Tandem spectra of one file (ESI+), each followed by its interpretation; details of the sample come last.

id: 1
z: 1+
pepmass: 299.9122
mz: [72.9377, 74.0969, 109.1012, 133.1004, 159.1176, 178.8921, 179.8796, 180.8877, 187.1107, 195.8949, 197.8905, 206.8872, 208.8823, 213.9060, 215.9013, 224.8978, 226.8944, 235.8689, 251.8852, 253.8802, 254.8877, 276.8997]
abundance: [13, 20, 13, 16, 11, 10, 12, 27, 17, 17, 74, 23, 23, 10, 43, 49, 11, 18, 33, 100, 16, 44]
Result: Likely inorganic or metal-containing ion. Retention 836 s.

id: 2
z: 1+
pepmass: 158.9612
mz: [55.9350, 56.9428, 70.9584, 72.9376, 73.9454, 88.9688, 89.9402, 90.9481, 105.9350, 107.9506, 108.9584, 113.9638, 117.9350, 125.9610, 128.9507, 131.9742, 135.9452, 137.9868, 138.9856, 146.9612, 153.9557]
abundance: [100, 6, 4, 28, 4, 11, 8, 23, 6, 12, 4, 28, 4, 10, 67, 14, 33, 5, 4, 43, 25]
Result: Likely inorganic or metal-containing ion. Retention 837 s.

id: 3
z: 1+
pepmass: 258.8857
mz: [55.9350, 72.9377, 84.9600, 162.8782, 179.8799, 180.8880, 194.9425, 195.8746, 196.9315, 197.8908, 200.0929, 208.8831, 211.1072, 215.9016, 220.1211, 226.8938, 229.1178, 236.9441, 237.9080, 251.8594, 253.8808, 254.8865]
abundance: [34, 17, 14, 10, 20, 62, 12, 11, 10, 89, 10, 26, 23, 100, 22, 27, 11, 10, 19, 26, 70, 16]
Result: Likely inorganic or metal-containing ion. Retention 837 s.

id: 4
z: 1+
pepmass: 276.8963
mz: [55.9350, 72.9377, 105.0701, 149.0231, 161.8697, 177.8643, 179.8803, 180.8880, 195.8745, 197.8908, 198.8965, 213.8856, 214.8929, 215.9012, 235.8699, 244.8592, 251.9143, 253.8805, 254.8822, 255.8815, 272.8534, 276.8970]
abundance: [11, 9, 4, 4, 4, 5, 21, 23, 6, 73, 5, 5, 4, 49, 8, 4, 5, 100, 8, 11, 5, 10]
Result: Likely inorganic or metal-containing ion. Retention 837 s.

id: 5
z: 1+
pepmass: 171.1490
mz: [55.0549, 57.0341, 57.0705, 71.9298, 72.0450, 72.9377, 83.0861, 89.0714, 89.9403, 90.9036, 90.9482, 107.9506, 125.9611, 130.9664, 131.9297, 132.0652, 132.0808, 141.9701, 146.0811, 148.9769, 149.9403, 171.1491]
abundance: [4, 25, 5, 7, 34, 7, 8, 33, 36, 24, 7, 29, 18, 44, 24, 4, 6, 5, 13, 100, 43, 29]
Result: Ion formula C9H19N2O+; adduct and structure open. This scan alone may not settle the call. Much of the strong signal is not assigned to this ion. Retention 837 s.

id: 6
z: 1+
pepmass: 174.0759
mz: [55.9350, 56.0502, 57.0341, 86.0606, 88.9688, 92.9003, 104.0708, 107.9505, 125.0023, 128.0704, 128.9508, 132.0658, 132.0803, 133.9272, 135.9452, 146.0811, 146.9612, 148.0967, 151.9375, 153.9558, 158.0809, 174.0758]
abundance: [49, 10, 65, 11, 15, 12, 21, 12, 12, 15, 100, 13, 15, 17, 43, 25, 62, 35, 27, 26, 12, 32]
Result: Best ion formula, uncertain: C7H12NO4+. Much of the strong signal is not assigned to this ion. Retention 837 s.

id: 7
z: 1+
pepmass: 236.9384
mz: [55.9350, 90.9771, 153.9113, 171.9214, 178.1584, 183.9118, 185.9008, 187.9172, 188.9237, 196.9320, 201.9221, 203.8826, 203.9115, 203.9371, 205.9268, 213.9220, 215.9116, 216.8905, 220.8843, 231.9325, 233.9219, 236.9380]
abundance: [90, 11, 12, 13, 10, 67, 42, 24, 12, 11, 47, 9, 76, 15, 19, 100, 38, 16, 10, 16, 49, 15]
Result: Likely inorganic or metal-containing ion. Retention 838 s.

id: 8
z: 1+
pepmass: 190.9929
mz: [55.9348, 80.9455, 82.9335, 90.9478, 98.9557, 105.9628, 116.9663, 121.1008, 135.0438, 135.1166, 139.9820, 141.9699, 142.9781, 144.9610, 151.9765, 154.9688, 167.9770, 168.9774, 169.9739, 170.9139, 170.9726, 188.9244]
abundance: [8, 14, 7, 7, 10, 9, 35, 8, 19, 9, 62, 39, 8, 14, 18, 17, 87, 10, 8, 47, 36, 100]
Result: Likely inorganic or metal-containing ion. Retention 838 s.

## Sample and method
Source given for the study: environmental samples
MS platform: Q Exactive HF
Preparation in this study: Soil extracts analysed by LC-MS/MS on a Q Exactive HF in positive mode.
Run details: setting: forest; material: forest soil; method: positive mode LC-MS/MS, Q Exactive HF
Dataset: Tuebingen Forest Soil Meta-Metabolome
Keywords: Soil, Meta-Metabolome
